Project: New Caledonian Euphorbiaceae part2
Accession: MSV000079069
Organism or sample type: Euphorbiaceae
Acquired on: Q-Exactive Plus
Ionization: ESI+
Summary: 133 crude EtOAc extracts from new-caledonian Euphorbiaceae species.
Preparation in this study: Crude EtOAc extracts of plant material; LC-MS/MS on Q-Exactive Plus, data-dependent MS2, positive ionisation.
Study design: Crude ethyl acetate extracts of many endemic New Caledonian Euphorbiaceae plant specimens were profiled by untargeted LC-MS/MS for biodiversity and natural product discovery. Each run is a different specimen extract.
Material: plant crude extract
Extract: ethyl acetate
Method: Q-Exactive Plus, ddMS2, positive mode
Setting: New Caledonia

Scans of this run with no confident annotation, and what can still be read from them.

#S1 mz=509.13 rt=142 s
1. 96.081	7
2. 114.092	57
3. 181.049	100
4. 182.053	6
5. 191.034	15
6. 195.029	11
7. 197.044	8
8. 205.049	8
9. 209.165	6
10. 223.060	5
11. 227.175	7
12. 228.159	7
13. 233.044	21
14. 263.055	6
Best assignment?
Fragments with one fitting formula: 114.092 C6H12NO+, 96.081 C6H10N+.

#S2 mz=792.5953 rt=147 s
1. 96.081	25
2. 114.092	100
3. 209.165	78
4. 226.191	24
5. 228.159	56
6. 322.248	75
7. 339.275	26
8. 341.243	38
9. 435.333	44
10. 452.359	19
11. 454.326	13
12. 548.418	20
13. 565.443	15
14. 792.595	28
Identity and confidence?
Fragments with one fitting formula: 114.092 C6H12NO+, 96.081 C6H10N+.

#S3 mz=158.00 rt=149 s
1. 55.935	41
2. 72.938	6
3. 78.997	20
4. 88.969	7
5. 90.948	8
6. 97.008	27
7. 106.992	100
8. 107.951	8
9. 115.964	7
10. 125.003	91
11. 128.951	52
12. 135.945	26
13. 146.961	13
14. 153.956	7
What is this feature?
Reads as inorganic or metal-containing ion.

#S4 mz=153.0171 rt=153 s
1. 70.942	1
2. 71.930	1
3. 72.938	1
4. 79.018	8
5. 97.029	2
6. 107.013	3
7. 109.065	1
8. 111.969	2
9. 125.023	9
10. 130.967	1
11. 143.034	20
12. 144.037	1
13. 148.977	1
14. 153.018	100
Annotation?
Fragments with one fitting formula: 125.023 C6H5O3+, 97.029 C5H5O2+, 79.018 C5H3O+.

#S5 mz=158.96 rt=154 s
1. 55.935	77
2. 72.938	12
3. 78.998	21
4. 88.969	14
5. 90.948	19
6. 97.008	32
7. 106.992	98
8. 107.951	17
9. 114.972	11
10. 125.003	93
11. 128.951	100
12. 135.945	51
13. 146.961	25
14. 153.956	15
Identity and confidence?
Reads as inorganic or metal-containing ion.

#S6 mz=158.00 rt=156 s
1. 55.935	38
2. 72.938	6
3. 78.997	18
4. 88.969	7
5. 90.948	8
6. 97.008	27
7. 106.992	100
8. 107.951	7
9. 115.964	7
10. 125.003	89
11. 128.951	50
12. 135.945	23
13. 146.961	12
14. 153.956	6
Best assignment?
Reads as inorganic or metal-containing ion.

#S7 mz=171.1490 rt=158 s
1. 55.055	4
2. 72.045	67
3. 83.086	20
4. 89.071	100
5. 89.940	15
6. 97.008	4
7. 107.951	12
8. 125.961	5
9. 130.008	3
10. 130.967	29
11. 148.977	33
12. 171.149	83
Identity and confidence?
Fragments with one fitting formula: 89.071 C3H9N2O+, 83.086 C6H11+, 72.045 C3H6NO+.

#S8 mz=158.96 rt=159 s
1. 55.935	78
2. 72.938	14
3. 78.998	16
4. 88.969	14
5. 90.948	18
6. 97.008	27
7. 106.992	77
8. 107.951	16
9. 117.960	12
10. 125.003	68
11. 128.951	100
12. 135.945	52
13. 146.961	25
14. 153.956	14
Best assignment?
Reads as inorganic or metal-containing ion.

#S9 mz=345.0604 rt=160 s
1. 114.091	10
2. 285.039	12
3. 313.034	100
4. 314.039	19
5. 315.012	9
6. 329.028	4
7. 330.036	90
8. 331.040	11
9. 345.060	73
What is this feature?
Fragments with one fitting formula: 114.091 C6H12NO+.

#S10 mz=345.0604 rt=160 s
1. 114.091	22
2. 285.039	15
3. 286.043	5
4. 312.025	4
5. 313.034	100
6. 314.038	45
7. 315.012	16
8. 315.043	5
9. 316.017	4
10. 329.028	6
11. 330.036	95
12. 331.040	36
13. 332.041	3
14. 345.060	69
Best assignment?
Fragments with one fitting formula: 114.091 C6H12NO+.

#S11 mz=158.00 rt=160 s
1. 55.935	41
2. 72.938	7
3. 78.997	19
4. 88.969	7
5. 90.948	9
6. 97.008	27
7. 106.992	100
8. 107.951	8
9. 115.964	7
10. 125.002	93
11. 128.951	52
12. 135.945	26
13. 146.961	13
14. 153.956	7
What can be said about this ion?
Reads as inorganic or metal-containing ion.

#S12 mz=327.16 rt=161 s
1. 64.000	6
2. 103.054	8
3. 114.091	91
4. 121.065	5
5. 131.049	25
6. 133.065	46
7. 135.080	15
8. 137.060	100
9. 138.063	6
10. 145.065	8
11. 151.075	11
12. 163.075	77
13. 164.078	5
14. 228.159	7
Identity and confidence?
Fragments with one fitting formula: 135.080 C9H11O+, 121.065 C8H9O+, 114.091 C6H12NO+, 103.054 C8H7+.

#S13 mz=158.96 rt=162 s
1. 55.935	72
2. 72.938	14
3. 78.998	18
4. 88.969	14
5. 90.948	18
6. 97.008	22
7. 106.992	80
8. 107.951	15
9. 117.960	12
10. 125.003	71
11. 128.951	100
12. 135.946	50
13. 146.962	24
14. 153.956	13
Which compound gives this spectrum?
Reads as inorganic or metal-containing ion.

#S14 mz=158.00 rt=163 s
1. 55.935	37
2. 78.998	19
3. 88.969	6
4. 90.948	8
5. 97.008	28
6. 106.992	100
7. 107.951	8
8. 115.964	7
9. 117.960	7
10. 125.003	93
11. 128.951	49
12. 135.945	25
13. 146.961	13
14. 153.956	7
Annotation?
Reads as inorganic or metal-containing ion.

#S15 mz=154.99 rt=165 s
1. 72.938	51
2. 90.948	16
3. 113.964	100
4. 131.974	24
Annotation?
Reads as inorganic or metal-containing ion.

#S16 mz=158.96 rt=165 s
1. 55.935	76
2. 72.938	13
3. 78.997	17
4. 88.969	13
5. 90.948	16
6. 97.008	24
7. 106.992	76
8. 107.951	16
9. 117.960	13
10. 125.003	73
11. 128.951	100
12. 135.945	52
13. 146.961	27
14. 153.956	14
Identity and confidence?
Reads as inorganic or metal-containing ion.

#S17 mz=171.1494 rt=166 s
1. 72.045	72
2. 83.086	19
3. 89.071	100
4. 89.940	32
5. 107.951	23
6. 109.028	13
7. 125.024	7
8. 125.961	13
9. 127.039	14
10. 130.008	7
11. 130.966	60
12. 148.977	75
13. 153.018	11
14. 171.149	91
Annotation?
Fragments with one fitting formula: 89.071 C3H9N2O+, 83.086 C6H11+, 72.045 C3H6NO+.

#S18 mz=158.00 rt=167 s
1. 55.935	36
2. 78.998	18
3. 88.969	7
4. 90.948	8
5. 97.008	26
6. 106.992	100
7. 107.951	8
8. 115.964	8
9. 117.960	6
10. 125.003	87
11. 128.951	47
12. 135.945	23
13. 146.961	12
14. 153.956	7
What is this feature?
Reads as inorganic or metal-containing ion.

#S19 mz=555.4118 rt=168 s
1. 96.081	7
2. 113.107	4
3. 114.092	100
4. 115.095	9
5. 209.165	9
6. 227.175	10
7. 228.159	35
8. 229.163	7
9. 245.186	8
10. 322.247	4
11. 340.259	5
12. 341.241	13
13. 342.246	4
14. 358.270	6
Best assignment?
Fragments with one fitting formula: 114.092 C6H12NO+, 96.081 C6H10N+.

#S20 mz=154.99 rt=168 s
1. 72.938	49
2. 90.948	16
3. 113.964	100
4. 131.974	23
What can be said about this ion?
Reads as inorganic or metal-containing ion.

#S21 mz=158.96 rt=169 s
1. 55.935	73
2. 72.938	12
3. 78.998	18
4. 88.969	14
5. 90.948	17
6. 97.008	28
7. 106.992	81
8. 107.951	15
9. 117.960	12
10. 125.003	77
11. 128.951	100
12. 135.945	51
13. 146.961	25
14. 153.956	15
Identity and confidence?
Reads as inorganic or metal-containing ion.

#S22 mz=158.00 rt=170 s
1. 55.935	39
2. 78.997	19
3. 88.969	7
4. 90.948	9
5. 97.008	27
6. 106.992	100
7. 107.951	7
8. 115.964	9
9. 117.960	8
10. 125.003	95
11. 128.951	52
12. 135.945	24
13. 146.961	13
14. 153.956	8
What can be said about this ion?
Reads as inorganic or metal-containing ion.

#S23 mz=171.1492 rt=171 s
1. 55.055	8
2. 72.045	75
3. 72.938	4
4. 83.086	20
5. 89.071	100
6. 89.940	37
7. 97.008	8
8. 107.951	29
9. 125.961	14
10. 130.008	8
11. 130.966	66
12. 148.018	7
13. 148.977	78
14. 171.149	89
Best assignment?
Fragments with one fitting formula: 89.071 C3H9N2O+, 83.086 C6H11+, 72.045 C3H6NO+.

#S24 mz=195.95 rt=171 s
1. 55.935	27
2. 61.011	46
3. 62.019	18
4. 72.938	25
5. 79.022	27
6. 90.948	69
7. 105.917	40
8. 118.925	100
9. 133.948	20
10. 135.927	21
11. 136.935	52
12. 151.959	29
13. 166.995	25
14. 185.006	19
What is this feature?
Reads as inorganic or metal-containing ion.

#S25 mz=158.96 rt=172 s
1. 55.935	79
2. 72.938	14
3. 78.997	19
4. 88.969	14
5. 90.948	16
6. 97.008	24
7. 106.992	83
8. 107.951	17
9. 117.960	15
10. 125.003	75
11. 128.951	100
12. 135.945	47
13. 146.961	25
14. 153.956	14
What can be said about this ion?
Reads as inorganic or metal-containing ion.

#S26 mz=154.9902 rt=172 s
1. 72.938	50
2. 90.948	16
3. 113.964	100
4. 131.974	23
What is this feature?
Reads as inorganic or metal-containing ion.

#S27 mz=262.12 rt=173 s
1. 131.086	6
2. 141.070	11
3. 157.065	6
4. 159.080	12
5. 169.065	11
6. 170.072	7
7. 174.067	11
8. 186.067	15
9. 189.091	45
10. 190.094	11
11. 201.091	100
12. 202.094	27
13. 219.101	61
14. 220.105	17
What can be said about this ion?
Reads as calcium adduct ion (CaC9H22N2O4+).

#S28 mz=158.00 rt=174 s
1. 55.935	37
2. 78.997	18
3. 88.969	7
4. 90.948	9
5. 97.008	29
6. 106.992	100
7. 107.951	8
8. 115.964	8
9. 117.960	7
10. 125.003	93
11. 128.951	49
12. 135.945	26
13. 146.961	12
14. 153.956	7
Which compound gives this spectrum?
Reads as inorganic or metal-containing ion.

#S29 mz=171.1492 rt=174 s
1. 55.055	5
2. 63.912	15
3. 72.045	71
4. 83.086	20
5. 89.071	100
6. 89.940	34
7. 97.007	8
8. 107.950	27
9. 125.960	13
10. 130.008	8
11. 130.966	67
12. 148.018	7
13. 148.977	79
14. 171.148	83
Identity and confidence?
Fragments with one fitting formula: 89.071 C3H9N2O+, 83.086 C6H11+, 72.045 C3H6NO+, 55.055 C4H7+.
